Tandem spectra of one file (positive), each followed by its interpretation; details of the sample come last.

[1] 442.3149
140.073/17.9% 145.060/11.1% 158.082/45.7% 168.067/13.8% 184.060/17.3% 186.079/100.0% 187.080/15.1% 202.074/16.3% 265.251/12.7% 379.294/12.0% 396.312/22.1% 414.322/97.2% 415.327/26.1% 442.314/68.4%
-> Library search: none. Formula: undetermined. Neutral losses: CO to 414.322, CH2O2 to 396.312. By mass alone: 168.067 C8H10NO3+. Observed at 6.6 min.

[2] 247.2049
107.050/100.0%[C7H7O+] 108.057/13.9% 109.054/3.1% 121.065/9.6%[C8H9O+] 124.086/11.9% 135.081/53.7%[C9H11O+] 136.082/5.0% 148.085/5.5% 163.081/2.6% 163.113/32.7%[C11H15O+ (loss of C6H12)] 164.113/4.0% 177.134/2.8% 179.106/2.2% 193.121/2.4%
-> Ion formula probably C17H27O+. Confidence 0.64. Observed at 6.6 min.

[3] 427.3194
133.103/76.1%[C10H13+] 145.101/97.4%[C11H13+] 147.119/100.0% 159.119/54.0% 173.097/94.4%[C12H13O+] 185.132/69.6%[C14H17+] 191.105/55.7% 197.134/57.4%[C15H17+] 223.147/65.1% 225.164/56.8%[C17H21+] 239.180/54.2%[C18H23+] 267.175/72.2%[C19H23O+] 391.296/58.7% 409.308/62.6%
-> The ion is C28H43O3+. Likely class: Steroids and steroid derivatives. Confidence 1.00. Observed at 6.6 min.

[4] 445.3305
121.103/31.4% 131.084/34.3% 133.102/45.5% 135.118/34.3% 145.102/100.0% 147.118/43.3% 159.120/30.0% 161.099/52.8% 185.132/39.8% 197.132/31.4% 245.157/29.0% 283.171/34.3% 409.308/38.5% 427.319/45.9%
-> The ion is C28H45O4+. Observed at 6.8 min.

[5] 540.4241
102.093/8.9% 123.118/15.1%[C9H15+] 283.262/40.8%[C18H35O2+] 284.267/6.0% 300.290/3.0% 340.321/100.0%[C21H42NO2+] 341.323/21.0% 342.326/2.3% 366.336/5.0%[C23H44NO2+] 537.608/2.6% 540.425/11.7%[C31H58NO6+ precursor]
-> Ion C31H58NO6+, likely [M+H]+ of C31H57NO6; structure open. Likely class: Fatty Acyls. Confidence 0.81. Observed at 6.8 min.
Structure candidates for C31H57NO6 [M+H]+, most likely first: CCCCCCCCCCCCCCCC(=O)OCCN1C(C)(C)CC(OC(=O)CCC(=O)O)CC1(C)C (in silico) (23%); something else (77%)

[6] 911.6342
465.297/44.5%[C28H42NaO4+] 466.303/16.1% 467.312/100.0%[C28H44NaO4+] 468.316/34.0% 469.318/5.3% 485.317/6.1%
-> Ion formula probably C56H88NaO8+. Confidence 0.77. Observed at 6.8 min.

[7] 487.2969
110.071/3.8% 121.064/4.3%[C8H9O+] 123.119/6.4% 131.064/5.3% 149.130/4.5% 263.045/46.1% 319.109/100.0%[C17H20O4P+] 320.111/16.4% 337.113/5.7% 375.171/99.6%[C21H28O4P+] 376.178/23.5% 377.172/6.8% 431.228/7.1% 483.236/3.9%
-> Tentatively CC(C)(C)c1cc2c(c(C(C)(C)C)c1)OP(=O)(O)Oc1c(cc(C(C)(C)C)cc1C(C)(C)C)C2 (C29H43O4P, [M+H]+). A better scan would help confirm this. Confidence 0.53. Observed at 6.8 min.
Structure candidates for C29H43O4P [M+H]+, most likely first: CC(C)(C)c1cc2c(c(C(C)(C)C)c1)OP(=O)(O)Oc1c(cc(C(C)(C)C)cc1C(C)(C)C)C2 (53%); something else (47%)

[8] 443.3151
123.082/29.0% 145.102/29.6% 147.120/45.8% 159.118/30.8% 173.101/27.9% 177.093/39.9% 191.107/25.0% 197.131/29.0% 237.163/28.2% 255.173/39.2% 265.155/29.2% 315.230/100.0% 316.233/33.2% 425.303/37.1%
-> The ion is C28H43O4+. A better scan would help confirm this. Observed at 6.8 min.

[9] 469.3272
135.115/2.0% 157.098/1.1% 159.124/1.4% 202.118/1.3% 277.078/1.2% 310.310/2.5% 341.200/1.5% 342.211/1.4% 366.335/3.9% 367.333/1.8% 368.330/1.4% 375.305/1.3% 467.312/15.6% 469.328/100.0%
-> Ion formula probably C28H46NaO4+. A better scan would help confirm this. Observed at 6.8 min.

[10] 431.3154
107.086/10.1%[C8H11+] 145.073/11.4% 161.095/11.2% 173.098/17.7%[C12H13O+] 213.126/12.4% 271.176/10.4% 311.294/100.0%[C20H39O2+] 312.296/21.5% 327.270/14.4%[C23H35O+] 369.317/10.8%[C26H41O+ (loss of CH2O3)] 371.293/13.9% 413.300/23.7% 414.314/13.0%[C27H42O3+•] 431.309/16.6%
-> Ion formula probably C27H43O4+. Confidence 0.81. Observed at 6.9 min.

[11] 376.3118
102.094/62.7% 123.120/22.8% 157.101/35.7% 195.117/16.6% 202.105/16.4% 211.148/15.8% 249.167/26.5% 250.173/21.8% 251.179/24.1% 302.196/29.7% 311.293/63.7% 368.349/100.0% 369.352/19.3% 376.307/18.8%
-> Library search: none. Formula: undetermined. By mass alone: 157.101 C12H13+. Observed at 7.0 min.

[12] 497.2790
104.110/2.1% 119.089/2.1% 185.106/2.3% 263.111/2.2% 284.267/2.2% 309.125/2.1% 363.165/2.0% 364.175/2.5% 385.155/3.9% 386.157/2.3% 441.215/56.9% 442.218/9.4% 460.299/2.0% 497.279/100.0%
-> Ion formula probably C24H41N4O5S+. A better scan would help confirm this. Observed at 7.0 min.

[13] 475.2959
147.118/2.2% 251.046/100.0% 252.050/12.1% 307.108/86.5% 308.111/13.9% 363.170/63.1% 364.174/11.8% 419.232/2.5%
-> Ion formula probably C28H44O4P+. The call may need more than this one scan. Observed at 7.0 min.

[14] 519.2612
132.098/1.2% 147.119/1.6% 202.107/1.2%[C9H16NO4+] 239.240/1.1% 251.048/6.5% 252.052/3.3% 307.111/10.1% 308.115/4.1% 363.171/9.8% 364.173/4.2% 365.178/1.2% 419.247/2.3% 420.235/1.0% 519.259/100.0%[C24H40N4NaO5S+ precursor]
-> Ion formula probably C24H40N4NaO5S+. This ion alone may not settle the call. Confidence 0.57. Observed at 7.0 min.

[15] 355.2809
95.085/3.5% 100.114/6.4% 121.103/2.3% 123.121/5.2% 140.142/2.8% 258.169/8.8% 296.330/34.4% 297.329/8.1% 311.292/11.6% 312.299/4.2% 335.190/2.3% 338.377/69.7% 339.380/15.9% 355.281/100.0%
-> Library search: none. Formula: undetermined. Neutral losses: CO2 to 311.292. By mass alone: 95.085 C7H11+. Observed at 7.0 min.

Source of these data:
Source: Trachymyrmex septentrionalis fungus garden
MS platform: maXis
Material: fungus garden
Extract: dichloromethane:methanol 2:1
Method: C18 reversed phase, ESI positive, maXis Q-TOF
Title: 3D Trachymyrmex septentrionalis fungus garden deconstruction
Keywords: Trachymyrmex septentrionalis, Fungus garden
